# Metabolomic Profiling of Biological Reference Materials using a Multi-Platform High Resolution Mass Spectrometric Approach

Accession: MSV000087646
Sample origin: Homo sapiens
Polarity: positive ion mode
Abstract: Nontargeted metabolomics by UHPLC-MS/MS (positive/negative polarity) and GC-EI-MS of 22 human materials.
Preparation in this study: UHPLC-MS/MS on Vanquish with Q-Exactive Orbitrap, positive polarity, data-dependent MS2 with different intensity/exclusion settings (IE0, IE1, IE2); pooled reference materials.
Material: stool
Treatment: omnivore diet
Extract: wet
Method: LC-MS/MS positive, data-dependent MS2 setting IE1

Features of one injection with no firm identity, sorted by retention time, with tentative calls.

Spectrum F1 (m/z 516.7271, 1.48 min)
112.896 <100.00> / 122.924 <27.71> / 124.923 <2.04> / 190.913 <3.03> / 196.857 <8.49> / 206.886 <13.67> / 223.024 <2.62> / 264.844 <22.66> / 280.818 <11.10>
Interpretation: Reads as inorganic or metal-containing ion.

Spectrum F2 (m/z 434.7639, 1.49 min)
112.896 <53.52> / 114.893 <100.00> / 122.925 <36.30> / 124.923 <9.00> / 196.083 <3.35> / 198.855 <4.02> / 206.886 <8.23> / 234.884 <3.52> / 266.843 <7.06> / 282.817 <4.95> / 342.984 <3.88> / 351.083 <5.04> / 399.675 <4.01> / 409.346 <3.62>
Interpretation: Reads as inorganic or metal-containing ion.

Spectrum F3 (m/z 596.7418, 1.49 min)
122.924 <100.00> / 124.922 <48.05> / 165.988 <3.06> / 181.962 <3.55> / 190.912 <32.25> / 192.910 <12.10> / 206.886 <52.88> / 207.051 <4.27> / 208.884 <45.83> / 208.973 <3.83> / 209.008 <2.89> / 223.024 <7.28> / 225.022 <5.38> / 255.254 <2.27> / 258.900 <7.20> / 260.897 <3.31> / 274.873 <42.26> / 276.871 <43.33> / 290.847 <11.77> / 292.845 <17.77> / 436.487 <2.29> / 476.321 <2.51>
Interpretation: Reads as inorganic or metal-containing ion.

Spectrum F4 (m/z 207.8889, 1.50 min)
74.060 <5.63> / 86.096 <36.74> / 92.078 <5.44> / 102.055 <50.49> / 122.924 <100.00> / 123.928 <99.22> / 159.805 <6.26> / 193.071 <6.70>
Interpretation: Reads as inorganic or metal-containing ion.

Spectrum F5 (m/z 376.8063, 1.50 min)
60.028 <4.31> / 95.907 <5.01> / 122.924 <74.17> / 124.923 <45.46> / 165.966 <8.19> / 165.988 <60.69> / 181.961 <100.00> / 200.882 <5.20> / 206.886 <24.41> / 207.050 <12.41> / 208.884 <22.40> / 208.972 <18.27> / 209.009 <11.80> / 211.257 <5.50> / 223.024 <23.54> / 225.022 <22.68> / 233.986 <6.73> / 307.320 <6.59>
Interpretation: Reads as inorganic or metal-containing ion.

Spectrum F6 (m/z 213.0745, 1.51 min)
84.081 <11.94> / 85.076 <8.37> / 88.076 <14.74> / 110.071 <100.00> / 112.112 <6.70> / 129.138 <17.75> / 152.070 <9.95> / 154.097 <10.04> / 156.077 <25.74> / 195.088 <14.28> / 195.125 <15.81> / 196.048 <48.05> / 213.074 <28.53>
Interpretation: Tentatively Arginine, NC(N)=NCCCC(N)C(=O)O (C6H14N4O2, [M+K]+). This ion alone may not settle the call.
Fragment ions: m/z 84.081 C5H10N+ | m/z 85.076 C4H9N2+ | m/z 88.076 C4H10NO+ | m/z 110.071 C5H8N3+ | m/z 156.077 C6H10N3O2+ | m/z 196.048 C6H11KN3O2+ | m/z 213.074 precursor

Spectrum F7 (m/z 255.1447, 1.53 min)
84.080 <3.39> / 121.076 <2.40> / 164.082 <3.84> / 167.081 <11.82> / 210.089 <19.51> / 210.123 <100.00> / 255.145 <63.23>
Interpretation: Best ion formula, uncertain: C11H19N4O3+. This ion alone may not settle the call.
Fragment ions: m/z 167.081 C8H11N2O2+ | m/z 210.123 C10H16N3O2+ | m/z 255.145 precursor

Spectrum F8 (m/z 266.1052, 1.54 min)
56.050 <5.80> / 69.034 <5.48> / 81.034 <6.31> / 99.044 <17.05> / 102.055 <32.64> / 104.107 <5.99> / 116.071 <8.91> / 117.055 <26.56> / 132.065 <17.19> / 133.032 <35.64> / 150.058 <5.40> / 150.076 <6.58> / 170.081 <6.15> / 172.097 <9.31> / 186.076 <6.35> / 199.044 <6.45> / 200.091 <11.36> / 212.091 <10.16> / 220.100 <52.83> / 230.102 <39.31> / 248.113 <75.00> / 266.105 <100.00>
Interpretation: Mass differences fit CH2O2 to 220.100. Small ions: 172.097 C8H14NO3+, 150.076 C5H12NO4+, 132.065 C5H10NO3+, 117.055 C5H9O3+, 116.071 C5H10NO2+, 104.107 C5H14NO+, 102.055 C4H8NO2+, 99.044 C5H7O2+, 81.034 C5H5O+, 69.034 C4H5O+, 56.050 C3H6N+. No confident formula. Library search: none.

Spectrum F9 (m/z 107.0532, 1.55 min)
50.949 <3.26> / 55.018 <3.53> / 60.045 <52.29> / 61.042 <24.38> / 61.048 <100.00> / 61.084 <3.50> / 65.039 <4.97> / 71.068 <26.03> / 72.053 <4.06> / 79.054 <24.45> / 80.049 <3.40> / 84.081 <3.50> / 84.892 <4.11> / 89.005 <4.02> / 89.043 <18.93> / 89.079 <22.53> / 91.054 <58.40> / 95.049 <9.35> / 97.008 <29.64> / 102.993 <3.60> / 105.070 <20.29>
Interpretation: Ion formula C3H8NO3+; adduct and structure open. What was isolated is the M+1 isotope of that ion.

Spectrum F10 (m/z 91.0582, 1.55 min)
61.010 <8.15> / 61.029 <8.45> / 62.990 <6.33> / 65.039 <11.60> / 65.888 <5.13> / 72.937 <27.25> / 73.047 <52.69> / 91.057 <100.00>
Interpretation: Reads as siloxane background ion.

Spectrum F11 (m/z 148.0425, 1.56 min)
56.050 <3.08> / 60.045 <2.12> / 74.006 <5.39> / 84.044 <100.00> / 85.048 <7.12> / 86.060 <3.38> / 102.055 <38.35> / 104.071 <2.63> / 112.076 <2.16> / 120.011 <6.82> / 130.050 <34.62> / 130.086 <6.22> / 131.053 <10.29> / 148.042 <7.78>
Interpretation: Best ion formula, uncertain: C5H10NO2S+.
Fragment ions: m/z 74.006 C2H4NS+ | m/z 84.044 C4H6NO+ | m/z 102.055 C4H8NO2+ | m/z 120.011 C3H6NO2S+ | m/z 148.042 precursor

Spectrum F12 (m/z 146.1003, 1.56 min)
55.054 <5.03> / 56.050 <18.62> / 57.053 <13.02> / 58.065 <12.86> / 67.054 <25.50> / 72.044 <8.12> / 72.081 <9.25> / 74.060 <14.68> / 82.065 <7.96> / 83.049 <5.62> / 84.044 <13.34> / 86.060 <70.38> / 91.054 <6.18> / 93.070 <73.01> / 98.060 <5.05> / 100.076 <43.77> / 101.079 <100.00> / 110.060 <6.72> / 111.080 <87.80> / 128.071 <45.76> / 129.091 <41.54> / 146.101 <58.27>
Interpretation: Ion formula C6H13N2O2+; adduct and structure open. What was isolated is the M+1 isotope of that ion.

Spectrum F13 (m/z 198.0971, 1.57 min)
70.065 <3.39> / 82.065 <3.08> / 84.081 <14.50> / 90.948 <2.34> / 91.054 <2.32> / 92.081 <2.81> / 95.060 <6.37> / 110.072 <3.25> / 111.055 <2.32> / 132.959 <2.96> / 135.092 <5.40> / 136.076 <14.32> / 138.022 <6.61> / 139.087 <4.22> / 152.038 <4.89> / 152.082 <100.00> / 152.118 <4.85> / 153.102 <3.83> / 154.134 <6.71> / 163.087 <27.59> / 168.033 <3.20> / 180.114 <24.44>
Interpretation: Small ions: 152.082 C7H10N3O+, 95.060 C5H7N2+. No confident formula. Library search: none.

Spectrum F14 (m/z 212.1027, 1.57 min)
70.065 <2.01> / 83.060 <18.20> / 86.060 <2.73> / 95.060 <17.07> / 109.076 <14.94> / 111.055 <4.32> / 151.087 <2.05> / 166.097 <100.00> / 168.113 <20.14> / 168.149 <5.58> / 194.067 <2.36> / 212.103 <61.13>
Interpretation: Tentatively 3-(1H-imidazol-5-yl)-2-(2-oxopropylamino)propanoic acid, CC(=O)CNC(Cc1cnc[nH]1)C(=O)O (C9H13N3O3, [M+H]+).
Chance of each structure for C9H13N3O3 [M+H]+: 3-(1H-imidazol-5-yl)-2-(2-oxopropylamino)propanoic acid, CC(=O)CNC(Cc1cnc[nH]1)C(=O)O 53% | something else 47%
Fragment ions: m/z 83.060 C4H7N2+ | m/z 95.060 C5H7N2+ | m/z 109.076 C6H9N2+ | m/z 111.055 C5H7N2O+ | m/z 166.097 C8H12N3O+ | m/z 168.113 C8H14N3O+ | m/z 212.103 precursor

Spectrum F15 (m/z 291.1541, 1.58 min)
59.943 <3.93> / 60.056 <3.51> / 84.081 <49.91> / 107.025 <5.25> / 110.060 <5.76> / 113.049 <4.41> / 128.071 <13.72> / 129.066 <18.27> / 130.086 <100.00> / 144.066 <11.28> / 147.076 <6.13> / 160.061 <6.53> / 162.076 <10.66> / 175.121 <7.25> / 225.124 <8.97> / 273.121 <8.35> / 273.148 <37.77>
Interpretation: Small ions: 162.076 C6H12NO4+, 147.076 C5H11N2O3+, 144.066 C6H10NO3+, 130.086 C6H12NO2+, 129.066 C5H9N2O2+, 128.071 C6H10NO2+, 110.060 C6H8NO+, 84.081 C5H10N+. No confident formula. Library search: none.

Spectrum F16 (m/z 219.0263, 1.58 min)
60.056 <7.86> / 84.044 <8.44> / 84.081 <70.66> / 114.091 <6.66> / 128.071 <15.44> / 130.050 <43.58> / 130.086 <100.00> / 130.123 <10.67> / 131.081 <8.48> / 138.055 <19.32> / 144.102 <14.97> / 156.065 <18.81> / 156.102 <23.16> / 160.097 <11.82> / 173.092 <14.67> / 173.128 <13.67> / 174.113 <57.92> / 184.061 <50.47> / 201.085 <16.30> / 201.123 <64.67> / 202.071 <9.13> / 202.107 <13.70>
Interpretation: Small ions: 130.050 C5H8NO3+, 84.044 C4H6NO+. No confident formula. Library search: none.

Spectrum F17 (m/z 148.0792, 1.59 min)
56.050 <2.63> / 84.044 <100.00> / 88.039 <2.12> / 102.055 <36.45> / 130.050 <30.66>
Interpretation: Tentatively Glutamine, NC(=O)CCC(N)C(=O)O (C5H10N2O3, [M+H]+). What was isolated is the M+1 isotope of that ion.

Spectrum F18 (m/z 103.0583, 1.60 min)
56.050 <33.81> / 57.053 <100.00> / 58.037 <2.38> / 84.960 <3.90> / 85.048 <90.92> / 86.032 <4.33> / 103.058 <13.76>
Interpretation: Best ion formula, uncertain: C4H8NO2+. What was isolated is the M+1 isotope of that ion.

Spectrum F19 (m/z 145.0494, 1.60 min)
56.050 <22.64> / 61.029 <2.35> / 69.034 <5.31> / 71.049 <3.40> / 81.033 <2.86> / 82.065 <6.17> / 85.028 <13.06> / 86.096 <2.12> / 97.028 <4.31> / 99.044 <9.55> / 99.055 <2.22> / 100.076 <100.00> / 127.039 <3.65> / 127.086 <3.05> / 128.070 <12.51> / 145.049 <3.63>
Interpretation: Best ion formula, uncertain: C6H9O4+. Some main peaks are unassigned, so the spectrum may be mixed.

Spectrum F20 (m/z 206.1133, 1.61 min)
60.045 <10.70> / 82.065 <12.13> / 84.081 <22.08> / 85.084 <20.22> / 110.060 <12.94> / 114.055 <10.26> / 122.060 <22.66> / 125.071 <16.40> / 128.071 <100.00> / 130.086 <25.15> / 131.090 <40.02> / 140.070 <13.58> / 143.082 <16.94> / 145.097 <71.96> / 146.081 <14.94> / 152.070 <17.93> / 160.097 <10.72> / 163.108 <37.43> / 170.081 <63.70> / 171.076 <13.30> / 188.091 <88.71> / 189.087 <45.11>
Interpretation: Likely formula C7H15N3O4 ([M+H]+, ion C7H16N3O4+). Class: Carboxylic acids and derivatives.
Fragment ions: m/z 60.045 C2H6NO+ | m/z 82.065 C5H8N+ | m/z 84.081 C5H10N+ | m/z 110.060 C6H8NO+ | m/z 114.055 C5H8NO2+ | m/z 125.071 C6H9N2O+ | m/z 128.071 C6H10NO2+ | m/z 130.086 C6H12NO2+ | m/z 143.082 C6H11N2O2+ | m/z 145.097 C6H13N2O2+ | m/z 146.081 C6H12NO3+ | m/z 163.108 C6H15N2O3+ | m/z 171.076 C7H11N2O3+ | m/z 189.087 C7H13N2O4+

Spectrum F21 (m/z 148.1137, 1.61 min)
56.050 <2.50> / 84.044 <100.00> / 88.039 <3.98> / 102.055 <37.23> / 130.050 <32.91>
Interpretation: No confident formula. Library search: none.

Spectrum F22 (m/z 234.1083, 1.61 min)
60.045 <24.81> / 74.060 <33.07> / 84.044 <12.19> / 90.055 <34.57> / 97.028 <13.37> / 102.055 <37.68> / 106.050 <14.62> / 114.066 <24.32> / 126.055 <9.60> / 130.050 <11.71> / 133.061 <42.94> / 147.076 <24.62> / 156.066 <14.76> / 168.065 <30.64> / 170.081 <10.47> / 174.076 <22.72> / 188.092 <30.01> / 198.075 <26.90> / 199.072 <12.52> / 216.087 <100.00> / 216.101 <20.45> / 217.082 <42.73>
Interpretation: Likely formula C8H15N3O5 ([M+H]+, ion C8H16N3O5+).
Chance of each structure for C8H15N3O5 [M+H]+: Ser-Gln, NC(=O)CCC(NC(=O)C(N)CO)C(=O)O 13% | something else 87%
Fragment ions: m/z 60.045 C2H6NO+ | m/z 74.060 C3H8NO+ | m/z 84.044 C4H6NO+ | m/z 90.055 C3H8NO2+ | m/z 97.028 C5H5O2+ | m/z 102.055 C4H8NO2+ | m/z 106.050 C3H8NO3+ | m/z 114.066 C4H8N3O+ | m/z 126.055 C6H8NO2+ | m/z 130.050 C5H8NO3+ | m/z 133.061 C4H9N2O3+ | m/z 147.076 C5H11N2O3+ | m/z 156.066 C7H10NO3+ | m/z 174.076 C7H12NO4+ | m/z 199.072 C8H11N2O4+ | m/z 217.082 C8H13N2O5+
